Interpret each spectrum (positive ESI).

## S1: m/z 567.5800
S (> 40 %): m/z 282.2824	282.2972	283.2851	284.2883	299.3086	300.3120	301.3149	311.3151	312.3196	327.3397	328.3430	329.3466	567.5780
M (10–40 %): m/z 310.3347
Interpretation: Ion formula probably C36H73N2O2+. What was isolated is the M+2 isotope of that ion. Retention 61.0 min.

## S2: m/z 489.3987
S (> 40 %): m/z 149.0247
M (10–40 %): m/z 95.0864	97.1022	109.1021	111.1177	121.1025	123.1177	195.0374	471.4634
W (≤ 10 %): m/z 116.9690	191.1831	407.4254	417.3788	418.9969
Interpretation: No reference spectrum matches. No confident formula. Fragments with one fitting formula: 123.1177 C9H15+, 121.1025 C9H13+, 111.1177 C8H15+, 109.1021 C8H13+, 97.1022 C7H13+, 95.0864 C7H11+. Retention 61.0 min.

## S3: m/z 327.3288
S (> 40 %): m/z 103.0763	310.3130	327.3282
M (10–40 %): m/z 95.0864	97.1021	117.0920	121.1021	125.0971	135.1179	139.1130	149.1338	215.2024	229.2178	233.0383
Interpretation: Composition C21H43O2+; not identified further. Likely class: Fatty Acyls. Retention 61.1 min.
Assigned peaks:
  m/z 327.3282 C21H43O2+ precursor
  m/z 229.2178 C14H29O2+ loss of C7H14
  m/z 215.2024 C13H27O2+ loss of C8H16
  m/z 149.1338 C11H17+ loss of C10H26O2
  m/z 139.1130 C9H15O+ loss of C12H28O
  m/z 135.1179 C10H15+ loss of C11H28O2
  m/z 125.0971 C8H13O+
  m/z 121.1021 C9H13+
  m/z 117.0920 C6H13O2+
  m/z 103.0763 C5H11O2+
  m/z 97.1021 C7H13+
  m/z 95.0864 C7H11+

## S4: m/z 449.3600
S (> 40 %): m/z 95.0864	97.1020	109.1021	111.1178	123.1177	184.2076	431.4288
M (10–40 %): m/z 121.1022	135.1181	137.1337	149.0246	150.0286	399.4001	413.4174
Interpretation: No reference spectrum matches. No confident formula. Fragments with one fitting formula: 137.1337 C10H17+, 135.1181 C10H15+, 123.1177 C9H15+, 121.1022 C9H13+, 111.1178 C8H15+, 109.1021 C8H13+, 97.1020 C7H13+, 95.0864 C7H11+. Retention 61.1 min.

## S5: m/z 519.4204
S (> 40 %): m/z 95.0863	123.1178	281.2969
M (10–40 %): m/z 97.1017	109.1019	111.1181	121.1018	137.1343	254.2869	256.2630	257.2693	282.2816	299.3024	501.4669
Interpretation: Ion formula probably C31H55N2O4+. Retention 61.2 min.
Assigned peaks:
  m/z 282.2816 C18H36NO+
  m/z 281.2969 C18H37N2+
  m/z 254.2869 C17H36N+
  m/z 137.1343 C10H17+
  m/z 123.1178 C9H15+
  m/z 121.1018 C9H13+
  m/z 111.1181 C8H15+
  m/z 109.1019 C8H13+
  m/z 97.1017 C7H13+
  m/z 95.0863 C7H11+

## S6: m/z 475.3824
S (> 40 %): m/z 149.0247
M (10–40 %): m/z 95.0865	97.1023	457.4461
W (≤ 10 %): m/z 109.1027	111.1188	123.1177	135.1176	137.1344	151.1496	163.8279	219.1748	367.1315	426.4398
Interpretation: Ion formula probably C30H51O4+. Retention 61.3 min.
Assigned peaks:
  m/z 151.1496 C11H19+
  m/z 149.0247 C8H5O3+
  m/z 137.1344 C10H17+
  m/z 135.1176 C10H15+
  m/z 123.1177 C9H15+
  m/z 111.1188 C8H15+
  m/z 109.1027 C8H13+
  m/z 97.1023 C7H13+
  m/z 95.0865 C7H11+

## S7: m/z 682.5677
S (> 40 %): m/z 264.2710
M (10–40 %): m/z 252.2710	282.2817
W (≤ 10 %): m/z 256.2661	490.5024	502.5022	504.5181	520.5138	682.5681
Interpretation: Likely the lipid HexCer 34:1;O2 (C40H77NO8, [M+H-H2O]+). Retention 61.6 min.
Assigned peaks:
  m/z 682.5681 C40H76NO7+ precursor
  m/z 520.5138 C34H66NO2+ loss of C6H10O5
  m/z 504.5181 C34H66NO+ loss of C6H10O6
  m/z 282.2817 C18H36NO+
  m/z 264.2710 C18H34N+
  m/z 252.2710 C17H34N+

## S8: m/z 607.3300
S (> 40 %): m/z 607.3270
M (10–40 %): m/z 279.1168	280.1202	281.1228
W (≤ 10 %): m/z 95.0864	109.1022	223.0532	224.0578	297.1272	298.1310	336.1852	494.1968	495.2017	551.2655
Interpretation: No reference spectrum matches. No confident formula. Fragments with one fitting formula: 109.1022 C8H13+, 95.0864 C7H11+. Retention 61.6 min.

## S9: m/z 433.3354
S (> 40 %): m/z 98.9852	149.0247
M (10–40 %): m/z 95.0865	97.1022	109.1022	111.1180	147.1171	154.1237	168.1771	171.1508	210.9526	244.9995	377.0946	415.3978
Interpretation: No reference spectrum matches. No confident formula. Fragments with one fitting formula: 171.1508 C9H19N2O+, 154.1237 C9H16NO+, 111.1180 C8H15+, 109.1022 C8H13+, 97.1022 C7H13+, 95.0865 C7H11+. Retention 61.7 min.

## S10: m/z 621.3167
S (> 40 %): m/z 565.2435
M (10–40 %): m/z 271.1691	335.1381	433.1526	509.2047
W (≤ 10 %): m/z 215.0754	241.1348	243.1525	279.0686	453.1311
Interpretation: Composition C33H51O7P2+; not identified further. This scan alone may not settle the call. Retention 61.7 min.

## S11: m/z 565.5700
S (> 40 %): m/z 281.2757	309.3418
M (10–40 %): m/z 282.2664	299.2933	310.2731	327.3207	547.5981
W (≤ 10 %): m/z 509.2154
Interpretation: Composition C36H73N2O2+; not identified further. This scan alone may not settle the call. Retention 61.8 min.

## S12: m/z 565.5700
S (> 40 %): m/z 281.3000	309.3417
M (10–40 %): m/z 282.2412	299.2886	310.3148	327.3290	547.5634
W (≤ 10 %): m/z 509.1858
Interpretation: Composition C36H73N2O2+; not identified further. This scan alone may not settle the call. Retention 61.8 min.

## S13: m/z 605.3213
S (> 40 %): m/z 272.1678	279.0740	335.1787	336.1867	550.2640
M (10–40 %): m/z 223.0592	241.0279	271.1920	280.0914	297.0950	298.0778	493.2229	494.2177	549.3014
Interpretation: Composition C33H51O6P2+; not identified further. This scan alone may not settle the call. Retention 62.4 min.

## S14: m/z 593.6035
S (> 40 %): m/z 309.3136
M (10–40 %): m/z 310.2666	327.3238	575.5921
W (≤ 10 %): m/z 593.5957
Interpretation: Ion formula probably C38H77N2O2+. Retention 62.4 min.

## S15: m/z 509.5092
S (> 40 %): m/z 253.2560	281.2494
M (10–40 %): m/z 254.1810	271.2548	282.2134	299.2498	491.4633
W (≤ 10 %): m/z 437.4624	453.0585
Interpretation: Composition C32H65N2O2+; not identified further. This scan alone may not settle the call. Some main peaks are unassigned, so the spectrum may be mixed. Retention 62.5 min.

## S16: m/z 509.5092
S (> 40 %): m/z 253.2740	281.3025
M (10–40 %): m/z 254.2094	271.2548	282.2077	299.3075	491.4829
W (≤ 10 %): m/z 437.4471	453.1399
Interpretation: Composition C32H65N2O2+; not identified further. This scan alone may not settle the call. Some main peaks are unassigned, so the spectrum may be mixed. Retention 62.5 min.

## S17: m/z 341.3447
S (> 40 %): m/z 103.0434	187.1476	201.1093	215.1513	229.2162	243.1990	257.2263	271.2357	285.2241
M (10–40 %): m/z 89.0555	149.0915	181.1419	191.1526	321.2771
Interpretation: Composition C22H45O2+; not identified further. This scan alone may not settle the call. Some main peaks are unassigned, so the spectrum may be mixed. Retention 62.7 min.

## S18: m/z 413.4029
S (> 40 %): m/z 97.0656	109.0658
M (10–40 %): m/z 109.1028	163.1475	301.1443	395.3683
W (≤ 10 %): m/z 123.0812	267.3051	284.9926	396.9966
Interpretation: C26H53O3+; most likely C26H52O3 as [M+H]+. No structure assigned. Retention 62.7 min.
Assigned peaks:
  m/z 123.0812 C8H11O+
  m/z 109.1028 C8H13+
  m/z 109.0658 C7H9O+
  m/z 97.0656 C6H9O+

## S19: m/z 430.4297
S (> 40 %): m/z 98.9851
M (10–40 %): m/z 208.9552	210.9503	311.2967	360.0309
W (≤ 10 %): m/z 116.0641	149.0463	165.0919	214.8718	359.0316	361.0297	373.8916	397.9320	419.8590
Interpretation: Ion formula probably C26H56NO3+. This ion alone may not settle the call. Some main peaks are unassigned, so the spectrum may be mixed. Retention 62.7 min.

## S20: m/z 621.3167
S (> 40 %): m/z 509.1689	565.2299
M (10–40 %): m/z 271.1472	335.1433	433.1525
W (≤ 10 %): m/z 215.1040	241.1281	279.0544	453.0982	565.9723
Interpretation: Composition C33H51O7P2+; not identified further. This scan alone may not settle the call. Some main peaks are unassigned, so the spectrum may be mixed. Retention 62.8 min.

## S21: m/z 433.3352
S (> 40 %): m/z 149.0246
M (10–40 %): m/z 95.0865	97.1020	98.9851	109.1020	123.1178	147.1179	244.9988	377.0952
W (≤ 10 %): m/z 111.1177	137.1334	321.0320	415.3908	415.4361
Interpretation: Ion formula probably C27H45O4+. Retention 62.9 min.
Assigned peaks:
  m/z 149.0246 C8H5O3+
  m/z 147.1179 C11H15+
  m/z 137.1334 C10H17+
  m/z 123.1178 C9H15+
  m/z 111.1177 C8H15+
  m/z 109.1020 C8H13+
  m/z 97.1020 C7H13+
  m/z 95.0865 C7H11+

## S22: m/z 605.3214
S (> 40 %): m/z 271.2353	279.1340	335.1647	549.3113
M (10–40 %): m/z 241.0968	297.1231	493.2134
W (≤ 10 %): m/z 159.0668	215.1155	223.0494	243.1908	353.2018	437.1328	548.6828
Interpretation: Composition C33H51O6P2+; not identified further. This scan alone may not settle the call. Retention 63.0 min.

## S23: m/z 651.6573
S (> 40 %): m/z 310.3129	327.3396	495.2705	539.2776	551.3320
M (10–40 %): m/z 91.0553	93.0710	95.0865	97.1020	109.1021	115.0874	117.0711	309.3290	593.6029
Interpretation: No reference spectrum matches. No confident formula. Fragments with one fitting formula: 117.0711 C9H9+, 115.0874 C5H11N2O+, 109.1021 C8H13+, 97.1020 C7H13+, 95.0865 C7H11+, 93.0710 C7H9+, 91.0553 C7H7+. Possible markers: 91.0553 (benzyl or tropylium). Retention 63.1 min.

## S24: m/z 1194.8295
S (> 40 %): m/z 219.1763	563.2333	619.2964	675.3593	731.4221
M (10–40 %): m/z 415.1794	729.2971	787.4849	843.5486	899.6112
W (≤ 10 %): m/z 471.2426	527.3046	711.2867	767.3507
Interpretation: Ion formula probably C73H112NO12+. Retention 63.2 min.
Assigned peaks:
  m/z 899.6112 C56H83O9+
  m/z 843.5486 C52H75O9+
  m/z 787.4849 C48H67O9+
  m/z 731.4221 C44H59O9+
  m/z 729.2971 C41H45O12+
  m/z 675.3593 C40H51O9+
  m/z 471.2426 C27H35O7+
  m/z 415.1794 C23H27O7+
  m/z 219.1763 C15H23O+

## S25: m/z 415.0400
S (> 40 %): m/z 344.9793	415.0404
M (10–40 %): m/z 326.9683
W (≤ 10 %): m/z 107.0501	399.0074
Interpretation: Reads as inorganic or metal-containing ion. This scan alone may not settle the call. Retention 63.4 min.

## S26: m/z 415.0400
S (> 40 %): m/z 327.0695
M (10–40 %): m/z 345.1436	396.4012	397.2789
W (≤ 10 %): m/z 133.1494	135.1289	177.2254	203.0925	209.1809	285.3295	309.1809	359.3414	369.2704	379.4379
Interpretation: Reads as inorganic or metal-containing ion. This scan alone may not settle the call. Retention 63.4 min.

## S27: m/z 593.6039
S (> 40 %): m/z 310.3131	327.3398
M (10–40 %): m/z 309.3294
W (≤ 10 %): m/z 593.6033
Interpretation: [M+H]+ of C38H76N2O2; probably CCCCCCCCCCCCCCCCCC(=O)NCCNC(=O)CCCCCCCCCCCCCCCCC or a near isomer. Likely class: Fatty Acyls. Retention 63.4 min.
Ranked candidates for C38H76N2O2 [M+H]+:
  CCCCCCCCCCCCCCCCCC(=O)NCCNC(=O)CCCCCCCCCCCCCCCCC: 75%
  none of these: 25%
Assigned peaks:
  m/z 593.6033 C38H77N2O2+ precursor
  m/z 327.3398 C20H43N2O+
  m/z 310.3131 C20H40NO+
  m/z 309.3294 C20H41N2+

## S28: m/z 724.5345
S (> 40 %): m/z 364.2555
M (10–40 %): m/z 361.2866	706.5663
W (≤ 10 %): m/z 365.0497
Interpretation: Ion formula probably C41H75NO7P+. Retention 63.5 min.

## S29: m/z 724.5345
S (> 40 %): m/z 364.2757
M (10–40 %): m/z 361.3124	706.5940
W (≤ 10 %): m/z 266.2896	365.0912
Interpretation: Composition C41H75NO7P+; not identified further. This scan alone may not settle the call. Retention 63.5 min.

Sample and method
Organism or sample type: Mus musculus
Acquired on: LTQ Orbitrap Velos
Preparation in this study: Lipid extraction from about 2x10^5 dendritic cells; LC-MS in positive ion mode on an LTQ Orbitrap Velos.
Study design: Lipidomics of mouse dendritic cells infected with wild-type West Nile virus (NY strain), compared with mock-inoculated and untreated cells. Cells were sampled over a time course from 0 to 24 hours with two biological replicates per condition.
Sample metadata: method: lipidomics, positive mode, LTQ Orbitrap Velos; time: 24 h; treatment: mock inoculum; material: dendritic cells
Dataset: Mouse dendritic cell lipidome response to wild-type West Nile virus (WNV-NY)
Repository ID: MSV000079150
